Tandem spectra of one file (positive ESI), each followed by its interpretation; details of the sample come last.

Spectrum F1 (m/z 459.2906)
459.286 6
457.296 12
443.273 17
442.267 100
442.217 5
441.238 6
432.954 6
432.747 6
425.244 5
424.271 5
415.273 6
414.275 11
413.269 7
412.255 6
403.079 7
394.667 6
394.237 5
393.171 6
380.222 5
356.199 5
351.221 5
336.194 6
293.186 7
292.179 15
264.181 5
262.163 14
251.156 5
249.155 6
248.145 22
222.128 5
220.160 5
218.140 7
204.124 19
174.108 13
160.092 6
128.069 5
Neutral losses: NH3 to 442.267. Formula candidates: C23H43N2O5S+ (score 0.14, explains 77%); C25H39N4O4+ (score 0.13, explains 72%). Eluted at 2.4 min.

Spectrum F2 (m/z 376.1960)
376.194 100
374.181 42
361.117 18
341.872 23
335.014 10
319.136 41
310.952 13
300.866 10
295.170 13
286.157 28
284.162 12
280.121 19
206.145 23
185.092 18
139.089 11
Tentative composition C15H31NNaO8+. Another ion of the same compound would help confirm this. Eluted at 2.4 min.

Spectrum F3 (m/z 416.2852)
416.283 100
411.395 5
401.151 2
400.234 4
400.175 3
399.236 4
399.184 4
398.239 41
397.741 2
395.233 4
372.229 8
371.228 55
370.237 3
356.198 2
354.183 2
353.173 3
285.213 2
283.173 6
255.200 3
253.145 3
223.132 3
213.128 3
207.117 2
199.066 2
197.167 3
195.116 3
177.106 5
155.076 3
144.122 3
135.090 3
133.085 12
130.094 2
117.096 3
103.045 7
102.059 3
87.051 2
Neutral losses: C2H7N to 371.228. Fragments with one fitting formula: 144.122 C5H14N5+. Eluted at 2.5 min.

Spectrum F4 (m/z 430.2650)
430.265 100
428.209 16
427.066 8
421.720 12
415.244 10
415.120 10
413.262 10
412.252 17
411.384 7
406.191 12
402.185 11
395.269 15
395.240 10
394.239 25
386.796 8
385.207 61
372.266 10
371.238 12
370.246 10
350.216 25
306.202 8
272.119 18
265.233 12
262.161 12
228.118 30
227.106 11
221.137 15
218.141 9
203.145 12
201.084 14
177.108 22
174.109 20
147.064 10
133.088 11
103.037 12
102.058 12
Neutral losses: H2O to 412.252, C2H7N to 385.207, C2H4O2 to 370.246. Fragments with one fitting formula: 103.037 C4H7O3+. Eluted at 2.4 min.

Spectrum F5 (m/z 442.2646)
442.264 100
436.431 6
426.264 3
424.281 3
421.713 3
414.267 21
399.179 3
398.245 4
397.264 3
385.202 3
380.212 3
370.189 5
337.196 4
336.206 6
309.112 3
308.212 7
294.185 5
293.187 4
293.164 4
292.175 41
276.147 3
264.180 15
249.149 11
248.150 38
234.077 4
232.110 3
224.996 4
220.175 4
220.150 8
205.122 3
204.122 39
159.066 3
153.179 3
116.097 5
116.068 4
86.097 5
Ion C19H40NO10+, likely [M+H]+ of C19H39NO10; structure open. A better scan would help confirm this. Eluted at 2.5 min.
Annotated peaks: 86.097 C5H12N+; 159.066 C7H11O4+; 204.122 C9H18NO4+; 205.122 C13H17O2+; 234.077 C12H12NO4+; 248.150 C11H22NO5+; 264.180 C12H26NO5+; 292.175 C13H26NO6+; 385.202 C16H33O10+ loss of C3H7N; 414.267 C18H40NO9+ loss of CO; 442.264 C19H40NO10+ (precursor)
Chance of each structure for C19H39NO10 [M+H]+: O=CN(CCOCCOCCOCCO)CCOCCOCCOCCOCCO (in silico) (0.13); something else (0.87)

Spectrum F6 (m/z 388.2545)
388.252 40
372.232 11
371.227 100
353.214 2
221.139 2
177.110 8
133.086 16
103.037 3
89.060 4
[M+NH4]+ of C16H34O9, probably Octaethylene glycol, OCCOCCOCCOCCOCCOCCOCCOCCO. Class: Organooxygen compounds. Eluted at 2.5 min.
Annotated peaks: 89.060 C4H9O2+ (*CCOCCO); 133.086 C6H13O3+ (*CCOCCOCCO); 371.227 C16H35O9+ loss of NH3; 388.252 C16H38NO9+ (precursor)
Chance of each structure for C16H34O9 [M+NH4]+: Octaethylene glycol, OCCOCCOCCOCCOCCOCCOCCOCCO (0.89); something else (0.11)

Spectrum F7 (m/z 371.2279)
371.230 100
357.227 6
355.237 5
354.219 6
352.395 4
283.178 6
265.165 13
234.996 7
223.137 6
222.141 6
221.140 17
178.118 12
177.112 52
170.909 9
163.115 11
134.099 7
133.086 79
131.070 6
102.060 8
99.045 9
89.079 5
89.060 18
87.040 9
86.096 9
Fragments with one fitting formula: 89.060 C4H9O2+, 86.096 C5H12N+. Eluted at 2.4 min.

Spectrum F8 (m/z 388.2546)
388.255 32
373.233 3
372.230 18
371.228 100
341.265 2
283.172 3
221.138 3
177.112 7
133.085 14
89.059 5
[M+NH4]+ of C16H34O9, probably Octaethylene glycol, OCCOCCOCCOCCOCCOCCOCCOCCO. Class: Organooxygen compounds. Eluted at 2.4 min.
Annotated peaks: 89.059 C4H9O2+ (*CCOCCO); 133.085 C6H13O3+ (*CCOCCOCCO); 177.112 C8H17O4+ (*CCOCCOCCOCCO); 371.228 C16H35O9+ loss of NH3; 388.255 C16H38NO9+ (precursor)
Chance of each structure for C16H34O9 [M+NH4]+: Octaethylene glycol, OCCOCCOCCOCCOCCOCCOCCOCCO (0.89); something else (0.11)

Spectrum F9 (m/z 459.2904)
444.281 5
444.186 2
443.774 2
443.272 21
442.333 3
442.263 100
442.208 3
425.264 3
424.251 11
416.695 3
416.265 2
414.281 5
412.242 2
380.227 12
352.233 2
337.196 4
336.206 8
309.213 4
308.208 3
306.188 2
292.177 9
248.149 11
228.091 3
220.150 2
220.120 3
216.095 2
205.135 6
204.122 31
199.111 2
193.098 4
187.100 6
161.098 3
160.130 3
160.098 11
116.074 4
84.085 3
Neutral losses: NH3 to 442.263, H2O + NH3 to 424.251. Eluted at 2.5 min.

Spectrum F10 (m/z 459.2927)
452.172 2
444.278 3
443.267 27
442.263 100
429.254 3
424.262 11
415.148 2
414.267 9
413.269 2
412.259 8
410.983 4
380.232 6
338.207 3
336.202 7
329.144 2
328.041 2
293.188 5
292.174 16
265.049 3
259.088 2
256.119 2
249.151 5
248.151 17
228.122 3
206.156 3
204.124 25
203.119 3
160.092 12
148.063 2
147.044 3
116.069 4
Tentative composition C19H43N2O10+. Another ion of the same compound would help confirm this. Eluted at 2.5 min.
Annotated peaks: 116.069 C5H10NO2+; 204.124 C9H18NO4+; 414.267 C18H40NO9+ loss of CH3NO; 442.263 C19H40NO10+ loss of NH3

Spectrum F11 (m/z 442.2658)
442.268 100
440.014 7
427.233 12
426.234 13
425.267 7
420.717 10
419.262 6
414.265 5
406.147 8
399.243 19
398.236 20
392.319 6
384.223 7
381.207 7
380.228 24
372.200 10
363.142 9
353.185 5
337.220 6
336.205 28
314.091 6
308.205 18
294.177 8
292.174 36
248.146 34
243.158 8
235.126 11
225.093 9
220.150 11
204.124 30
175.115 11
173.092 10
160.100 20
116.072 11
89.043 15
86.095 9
Ion C19H40NO10+, likely [M+H]+ of C19H39NO10; structure open. A better scan would help confirm this. Eluted at 2.5 min.
Annotated peaks: 86.095 C5H12N+; 116.072 C5H10NO2+; 204.124 C9H18NO4+; 243.158 C13H23O4+; 292.174 C13H26NO6+; 308.205 C14H30NO6+; 336.205 C15H30NO7+; 337.220 C16H33O7+; 372.200 C18H30NO7+ loss of CH10O3; 380.228 C17H34NO8+ loss of C2H6O2; 384.223 C16H34NO9+ loss of C3H6O; 398.236 C17H36NO9+ loss of C2H4O; 414.265 C18H40NO9+ loss of CO; 426.234 C18H36NO10+ loss of CH4; 442.268 C19H40NO10+ (precursor)
Chance of each structure for C19H39NO10 [M+H]+: O=CN(CCOCCOCCOCCO)CCOCCOCCOCCOCCO (in silico) (0.13); something else (0.87)

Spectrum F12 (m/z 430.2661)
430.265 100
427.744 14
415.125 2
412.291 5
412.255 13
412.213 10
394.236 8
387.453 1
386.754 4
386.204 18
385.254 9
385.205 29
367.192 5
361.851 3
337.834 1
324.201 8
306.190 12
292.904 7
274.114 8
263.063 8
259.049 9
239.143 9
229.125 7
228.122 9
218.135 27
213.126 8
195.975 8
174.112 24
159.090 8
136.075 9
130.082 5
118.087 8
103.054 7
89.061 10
Neutral losses: H2O to 412.255, C2H7N to 385.205. Fragments with one fitting formula: 118.087 C5H12NO2+, 89.061 C4H9O2+. Eluted at 2.5 min.

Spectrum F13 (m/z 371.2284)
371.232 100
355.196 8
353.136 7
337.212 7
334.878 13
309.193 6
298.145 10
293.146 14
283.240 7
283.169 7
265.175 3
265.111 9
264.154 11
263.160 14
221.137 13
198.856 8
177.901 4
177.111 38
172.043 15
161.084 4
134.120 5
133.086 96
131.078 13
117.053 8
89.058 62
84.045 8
Fragments with one fitting formula: 117.053 C5H9O3+, 89.058 C4H9O2+, 84.045 C4H6NO+. Eluted at 2.5 min.

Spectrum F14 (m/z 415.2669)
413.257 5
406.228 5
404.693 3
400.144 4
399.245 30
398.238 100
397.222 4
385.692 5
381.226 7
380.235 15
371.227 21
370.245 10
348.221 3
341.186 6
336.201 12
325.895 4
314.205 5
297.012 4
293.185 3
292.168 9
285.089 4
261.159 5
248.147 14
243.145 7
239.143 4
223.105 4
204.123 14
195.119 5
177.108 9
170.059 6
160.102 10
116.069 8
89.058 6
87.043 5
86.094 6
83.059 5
Tentative composition C17H39N2O9+. Eluted at 2.4 min.
Annotated peaks: 83.059 C4H7N2+; 87.043 C4H7O2+; 89.058 C4H9O2+; 116.069 C5H10NO2+; 170.059 C11H8NO+; 204.123 C9H18NO4+; 336.201 C15H30NO7+ loss of C2H9NO2; 370.245 C16H36NO8+ loss of CH3NO; 371.227 C16H35O9+ loss of CH4N2; 381.226 C16H33N2O8+ loss of CH6O; 398.238 C17H36NO9+ loss of NH3
Chance of each structure for C17H35NO9 [M+NH4]+: O=CNCCOCCOCCOCCOCCOCCOCCOCCO (in silico) (0.06); O=CN(CCOCCOCCOCCO)CCOCCOCCOCCO (in silico) (0.06); something else (0.88)

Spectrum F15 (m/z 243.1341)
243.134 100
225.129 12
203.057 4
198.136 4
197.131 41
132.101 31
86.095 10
Ion formula C11H19N2O4+; adduct and structure open. A better scan would help confirm this. Eluted at 2.4 min.

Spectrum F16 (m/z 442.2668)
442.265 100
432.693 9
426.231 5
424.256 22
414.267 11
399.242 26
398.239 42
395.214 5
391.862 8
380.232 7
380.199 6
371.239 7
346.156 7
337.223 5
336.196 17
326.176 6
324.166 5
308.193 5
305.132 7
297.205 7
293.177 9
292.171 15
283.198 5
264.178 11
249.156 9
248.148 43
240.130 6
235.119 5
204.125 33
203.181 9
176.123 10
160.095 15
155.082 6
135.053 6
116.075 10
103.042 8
Ion C19H40NO10+, likely [M+H]+ of C19H39NO10; structure open. A better scan would help confirm this. Eluted at 2.5 min.
Annotated peaks: 160.095 C7H14NO3+; 203.181 C15H23+; 204.125 C9H18NO4+; 235.119 C10H19O6+; 248.148 C11H22NO5+; 264.178 C12H26NO5+; 293.177 C17H25O4+; 297.205 C17H29O4+; 324.166 C13H26NO8+; 337.223 C16H33O7+; 398.239 C17H36NO9+ loss of C2H4O; 414.267 C18H40NO9+ loss of CO; 424.256 C19H38NO9+ loss of H2O; 426.231 C18H36NO10+ loss of CH4; 442.265 C19H40NO10+ (precursor)
Chance of each structure for C19H39NO10 [M+H]+: O=CN(CCOCCOCCOCCO)CCOCCOCCOCCOCCO (in silico) (0.13); something else (0.87)

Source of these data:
Sample origin: Homo sapiens
MS platform: maXis
Preparation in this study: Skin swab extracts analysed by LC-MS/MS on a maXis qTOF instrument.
This injection: material: skin swab extract
Dataset: skin swabs
MassIVE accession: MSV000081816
